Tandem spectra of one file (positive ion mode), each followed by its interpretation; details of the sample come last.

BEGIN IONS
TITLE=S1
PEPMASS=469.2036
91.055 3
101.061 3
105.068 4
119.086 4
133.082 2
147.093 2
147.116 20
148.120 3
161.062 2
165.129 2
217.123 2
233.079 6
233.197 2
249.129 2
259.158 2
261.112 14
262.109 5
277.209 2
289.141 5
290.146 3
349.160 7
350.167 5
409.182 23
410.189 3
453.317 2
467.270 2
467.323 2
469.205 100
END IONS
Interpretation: Precursor loses C2H4O2 to 409.182, C6H12O6 to 289.141. Small ions: 165.129 C11H17O+, 119.086 C9H11+. Eluted at 5.0 min.

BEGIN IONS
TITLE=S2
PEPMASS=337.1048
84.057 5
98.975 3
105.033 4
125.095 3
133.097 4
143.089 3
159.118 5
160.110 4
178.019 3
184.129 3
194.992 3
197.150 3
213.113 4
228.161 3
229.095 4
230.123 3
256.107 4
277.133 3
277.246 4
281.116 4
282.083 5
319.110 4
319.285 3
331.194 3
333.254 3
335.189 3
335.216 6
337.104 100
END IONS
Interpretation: Tentative composition C18H18NaO5+. Another ion of the same compound would help confirm this. Eluted at 5.1 min.

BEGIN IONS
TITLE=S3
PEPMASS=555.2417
107.088 3
115.970 3
131.086 7 C10H11+
133.081 3
145.099 3
153.087 4
171.113 6
173.132 18 C13H17+
174.139 3
191.106 3
197.119 3 C11H17O3+
233.152 3
247.094 3 C12H16NaO4+
253.185 3
313.211 3
315.160 3
337.122 3
375.178 5 C19H28NaO6+
392.167 3
411.755 3
435.203 10
495.220 31 C23H36NaO10+
496.220 6
497.227 3
512.951 3
532.436 3
538.394 3
555.242 100 precursor
END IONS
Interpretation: Tentative composition C25H40NaO12+. Eluted at 5.2 min.

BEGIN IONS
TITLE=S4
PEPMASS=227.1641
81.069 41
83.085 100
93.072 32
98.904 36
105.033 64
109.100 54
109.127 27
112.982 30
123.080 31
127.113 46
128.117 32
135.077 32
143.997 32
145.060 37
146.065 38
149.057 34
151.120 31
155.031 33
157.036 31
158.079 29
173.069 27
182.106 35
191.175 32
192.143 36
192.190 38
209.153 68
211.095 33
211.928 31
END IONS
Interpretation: Ion formula C13H23O3+; adduct and structure open. Much of the strong signal is not assigned to this ion. Eluted at 5.3 min.

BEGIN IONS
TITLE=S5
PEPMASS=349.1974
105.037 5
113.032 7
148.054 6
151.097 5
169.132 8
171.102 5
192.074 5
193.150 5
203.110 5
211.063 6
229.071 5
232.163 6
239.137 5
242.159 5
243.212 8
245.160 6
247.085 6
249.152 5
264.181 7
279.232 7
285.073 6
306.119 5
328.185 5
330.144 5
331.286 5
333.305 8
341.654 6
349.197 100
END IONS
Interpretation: Tentative composition C18H30NaO5+. Another ion of the same compound would help confirm this. Eluted at 4.9 min.

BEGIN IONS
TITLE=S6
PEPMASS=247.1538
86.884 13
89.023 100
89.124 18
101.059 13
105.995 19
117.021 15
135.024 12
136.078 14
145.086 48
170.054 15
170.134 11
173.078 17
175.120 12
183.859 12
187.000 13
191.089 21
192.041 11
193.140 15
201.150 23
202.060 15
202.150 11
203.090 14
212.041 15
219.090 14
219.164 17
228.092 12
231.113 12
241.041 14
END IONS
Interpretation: Tentative composition C12H23O5+. Much of the strong signal is not assigned to this ion. Eluted at 4.9 min.

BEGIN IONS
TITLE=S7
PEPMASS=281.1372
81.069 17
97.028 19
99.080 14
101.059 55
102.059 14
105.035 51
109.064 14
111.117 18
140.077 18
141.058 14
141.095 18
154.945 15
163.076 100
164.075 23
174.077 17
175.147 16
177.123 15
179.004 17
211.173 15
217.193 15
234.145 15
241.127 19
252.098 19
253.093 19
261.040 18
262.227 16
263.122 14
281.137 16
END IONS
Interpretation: Tentative composition C15H21O5+. Eluted at 5.2 min.

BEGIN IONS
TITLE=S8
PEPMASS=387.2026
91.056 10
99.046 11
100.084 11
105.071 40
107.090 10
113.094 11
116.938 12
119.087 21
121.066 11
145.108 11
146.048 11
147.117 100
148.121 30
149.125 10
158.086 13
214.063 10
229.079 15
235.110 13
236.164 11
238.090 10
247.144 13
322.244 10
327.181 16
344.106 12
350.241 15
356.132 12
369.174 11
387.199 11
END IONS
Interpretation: Precursor loses C2H4O2 to 327.181. Small ions: 147.117 C11H15+, 121.066 C8H9O+, 119.087 C9H11+, 105.071 C8H9+. Eluted at 5.0 min.

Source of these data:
Source: Homo sapiens
Instrument: maXis (Bruker Daltonics maXis series)
Study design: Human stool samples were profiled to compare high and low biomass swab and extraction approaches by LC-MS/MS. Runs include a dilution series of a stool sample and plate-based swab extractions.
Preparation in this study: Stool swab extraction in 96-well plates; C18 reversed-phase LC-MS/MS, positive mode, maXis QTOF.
Material: human stool
Dataset: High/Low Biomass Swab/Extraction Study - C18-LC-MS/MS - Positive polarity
